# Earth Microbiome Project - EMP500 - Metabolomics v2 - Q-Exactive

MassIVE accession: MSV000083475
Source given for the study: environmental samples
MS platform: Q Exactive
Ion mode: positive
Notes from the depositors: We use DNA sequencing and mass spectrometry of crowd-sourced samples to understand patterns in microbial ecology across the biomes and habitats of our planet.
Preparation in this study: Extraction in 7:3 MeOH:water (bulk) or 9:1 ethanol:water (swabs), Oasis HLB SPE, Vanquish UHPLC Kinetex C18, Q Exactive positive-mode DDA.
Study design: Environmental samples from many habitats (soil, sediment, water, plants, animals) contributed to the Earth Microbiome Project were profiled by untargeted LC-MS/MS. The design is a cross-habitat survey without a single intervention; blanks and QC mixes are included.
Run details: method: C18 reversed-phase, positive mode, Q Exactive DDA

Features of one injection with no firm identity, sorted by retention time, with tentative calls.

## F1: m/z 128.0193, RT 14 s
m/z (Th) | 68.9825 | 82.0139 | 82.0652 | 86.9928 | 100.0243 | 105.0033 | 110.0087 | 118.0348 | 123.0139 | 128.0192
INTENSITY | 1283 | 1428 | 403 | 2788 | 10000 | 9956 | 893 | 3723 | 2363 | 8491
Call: Reads as magnesium adduct ion (MgC3H6NO3+).

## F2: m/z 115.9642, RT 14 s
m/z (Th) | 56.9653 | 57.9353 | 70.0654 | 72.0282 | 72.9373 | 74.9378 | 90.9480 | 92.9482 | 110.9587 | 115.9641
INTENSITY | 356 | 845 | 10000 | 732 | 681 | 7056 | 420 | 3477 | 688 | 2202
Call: Reads as nickel adduct ion (NiC2H4NO+). A better scan would help confirm this.

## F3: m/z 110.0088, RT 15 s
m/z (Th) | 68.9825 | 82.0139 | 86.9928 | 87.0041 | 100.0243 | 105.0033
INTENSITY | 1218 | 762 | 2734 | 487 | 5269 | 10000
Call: Reads as magnesium adduct ion (MgC3H4NO2+).

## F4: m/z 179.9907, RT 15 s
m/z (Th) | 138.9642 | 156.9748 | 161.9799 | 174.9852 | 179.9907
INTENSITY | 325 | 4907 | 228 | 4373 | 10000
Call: Likely inorganic or metal-containing ion.

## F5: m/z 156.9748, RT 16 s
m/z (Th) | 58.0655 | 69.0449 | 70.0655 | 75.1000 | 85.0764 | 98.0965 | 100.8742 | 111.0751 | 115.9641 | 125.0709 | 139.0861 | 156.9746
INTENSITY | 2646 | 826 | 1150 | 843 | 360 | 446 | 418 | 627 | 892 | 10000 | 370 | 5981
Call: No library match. Formula: undetermined.

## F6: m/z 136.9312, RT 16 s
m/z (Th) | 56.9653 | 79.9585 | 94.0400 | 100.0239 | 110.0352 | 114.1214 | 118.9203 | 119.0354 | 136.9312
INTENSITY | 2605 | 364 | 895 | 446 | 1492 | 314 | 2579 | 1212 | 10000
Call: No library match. Formula: undetermined. Mass differences fit H2O to 118.9203, HPO3 to 56.9653.

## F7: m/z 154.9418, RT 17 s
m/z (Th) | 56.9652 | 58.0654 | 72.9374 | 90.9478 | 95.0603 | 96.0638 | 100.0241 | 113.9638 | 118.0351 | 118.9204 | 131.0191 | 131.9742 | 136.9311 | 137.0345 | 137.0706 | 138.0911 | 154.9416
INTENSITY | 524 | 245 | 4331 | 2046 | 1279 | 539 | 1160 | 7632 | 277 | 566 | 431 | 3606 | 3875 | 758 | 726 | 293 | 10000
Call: Likely inorganic or metal-containing ion.

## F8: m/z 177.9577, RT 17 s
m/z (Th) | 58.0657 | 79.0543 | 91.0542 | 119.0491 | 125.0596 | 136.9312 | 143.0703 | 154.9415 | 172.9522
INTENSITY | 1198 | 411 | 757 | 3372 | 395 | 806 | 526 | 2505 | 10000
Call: Likely inorganic or metal-containing ion. A better scan would help confirm this.

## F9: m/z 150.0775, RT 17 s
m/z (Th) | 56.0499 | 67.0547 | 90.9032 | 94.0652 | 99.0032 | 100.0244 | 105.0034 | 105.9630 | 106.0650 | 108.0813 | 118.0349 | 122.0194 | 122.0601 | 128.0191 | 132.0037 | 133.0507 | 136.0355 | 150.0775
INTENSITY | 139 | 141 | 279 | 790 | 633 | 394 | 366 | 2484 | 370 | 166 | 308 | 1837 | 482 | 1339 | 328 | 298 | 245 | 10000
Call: Likely formula C6H7N5 ([M+H]+, ion C6H8N5+).

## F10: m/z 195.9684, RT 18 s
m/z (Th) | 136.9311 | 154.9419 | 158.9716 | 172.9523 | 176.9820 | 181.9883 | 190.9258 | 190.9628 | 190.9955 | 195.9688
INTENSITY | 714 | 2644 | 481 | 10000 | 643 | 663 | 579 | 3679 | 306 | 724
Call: Likely inorganic or metal-containing ion.

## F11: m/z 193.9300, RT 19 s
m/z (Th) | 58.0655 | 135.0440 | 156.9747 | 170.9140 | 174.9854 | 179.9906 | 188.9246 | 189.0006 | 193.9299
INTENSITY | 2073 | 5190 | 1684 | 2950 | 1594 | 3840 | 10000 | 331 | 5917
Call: Likely inorganic or metal-containing ion.

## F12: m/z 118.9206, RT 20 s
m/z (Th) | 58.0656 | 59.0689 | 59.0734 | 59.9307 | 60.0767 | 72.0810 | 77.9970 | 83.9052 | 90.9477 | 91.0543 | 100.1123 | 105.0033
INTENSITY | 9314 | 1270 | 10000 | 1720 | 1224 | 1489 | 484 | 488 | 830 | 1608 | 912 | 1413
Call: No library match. Formula: undetermined.

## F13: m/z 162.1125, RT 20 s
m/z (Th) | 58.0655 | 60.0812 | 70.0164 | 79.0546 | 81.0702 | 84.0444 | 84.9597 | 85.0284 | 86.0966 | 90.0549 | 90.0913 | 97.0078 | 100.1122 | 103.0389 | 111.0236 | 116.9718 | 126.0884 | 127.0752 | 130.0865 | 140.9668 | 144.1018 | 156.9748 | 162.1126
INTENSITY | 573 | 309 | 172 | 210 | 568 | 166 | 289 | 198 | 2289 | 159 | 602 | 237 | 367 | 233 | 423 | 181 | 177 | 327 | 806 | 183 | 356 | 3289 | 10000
ion | C3H8N+ | C3H10N+ | - | C6H7+ (CH9NO3 lost) | C6H9+ (CH7NO3 lost) | C4H6NO+ (C3H10O2 lost) | - | C4H5O2+ (C3H11NO lost) | C5H12N+ (C2H4O3 lost) | C3H8NO2+ (C4H8O lost) | C4H12NO+ (C3H4O2 lost) | - | C6H14N+ (CH2O3 lost) | C4H7O3+ (C3H9N lost) | - | - | - | C7H11O2+ (H2O + NH3 lost) | C6H12NO2+ (CH4O lost) | - | C7H14NO2+ (H2O lost) | - | C7H16NO3+ precursor
Call: The ion is C7H16NO3+.

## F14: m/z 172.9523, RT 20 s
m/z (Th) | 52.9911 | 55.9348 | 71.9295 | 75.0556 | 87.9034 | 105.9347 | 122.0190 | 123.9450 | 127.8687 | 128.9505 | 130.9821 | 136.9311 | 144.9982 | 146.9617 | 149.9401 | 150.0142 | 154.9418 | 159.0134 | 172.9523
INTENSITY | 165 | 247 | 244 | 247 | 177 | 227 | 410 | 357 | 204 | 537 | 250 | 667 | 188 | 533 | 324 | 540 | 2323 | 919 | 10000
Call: Likely inorganic or metal-containing ion.

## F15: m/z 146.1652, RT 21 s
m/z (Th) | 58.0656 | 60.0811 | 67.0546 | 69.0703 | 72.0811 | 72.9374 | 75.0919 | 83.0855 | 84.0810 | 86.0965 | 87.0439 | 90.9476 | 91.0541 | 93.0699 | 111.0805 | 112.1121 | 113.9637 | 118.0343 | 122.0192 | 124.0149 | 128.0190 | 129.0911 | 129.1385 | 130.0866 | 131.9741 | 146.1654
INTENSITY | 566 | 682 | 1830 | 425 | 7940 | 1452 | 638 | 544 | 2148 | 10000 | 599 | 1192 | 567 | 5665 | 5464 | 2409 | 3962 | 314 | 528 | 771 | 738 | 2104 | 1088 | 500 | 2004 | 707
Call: [M+H]+ of C7H19N3; best candidate, uncertain: spermidine, NCCCCNCCCN.

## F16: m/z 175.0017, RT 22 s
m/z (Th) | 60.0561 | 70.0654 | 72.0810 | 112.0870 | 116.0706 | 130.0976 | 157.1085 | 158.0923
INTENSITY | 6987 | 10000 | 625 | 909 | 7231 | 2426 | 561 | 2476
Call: The ion is C5H4KN4O+. This ion alone may not settle the call. Much of the strong signal is not assigned to this ion.

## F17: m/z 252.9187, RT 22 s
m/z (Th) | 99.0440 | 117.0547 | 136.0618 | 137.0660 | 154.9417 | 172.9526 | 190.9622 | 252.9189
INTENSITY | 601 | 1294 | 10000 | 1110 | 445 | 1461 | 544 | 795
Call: Likely inorganic or metal-containing ion. A better scan would help confirm this.

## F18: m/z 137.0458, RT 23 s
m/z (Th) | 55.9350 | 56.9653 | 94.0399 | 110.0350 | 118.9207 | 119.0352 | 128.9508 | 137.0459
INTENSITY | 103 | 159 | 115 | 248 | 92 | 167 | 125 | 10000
ion | - | - | C4H4N3+ (HNCO lost) | C4H4N3O+ (HCN lost) | - | C5H3N4+ (H2O lost) | - | C5H5N4O+ precursor
Call: [M+H]+ of C5H4N4O, probably Hypoxanthine, Oc1ncnc2nc[nH]c12.
Ranked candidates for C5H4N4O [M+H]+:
72% Hypoxanthine, Oc1ncnc2nc[nH]c12
3% Allopurinol, Oc1ncnc2n[nH]cc12
25% other

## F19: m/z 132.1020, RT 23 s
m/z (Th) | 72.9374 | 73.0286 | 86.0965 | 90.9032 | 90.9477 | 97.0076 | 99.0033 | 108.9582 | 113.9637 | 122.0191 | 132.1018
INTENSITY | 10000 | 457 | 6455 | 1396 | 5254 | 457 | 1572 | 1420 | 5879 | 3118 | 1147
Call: The ion is C6H14NO2+. Much of the strong signal is not assigned to this ion.
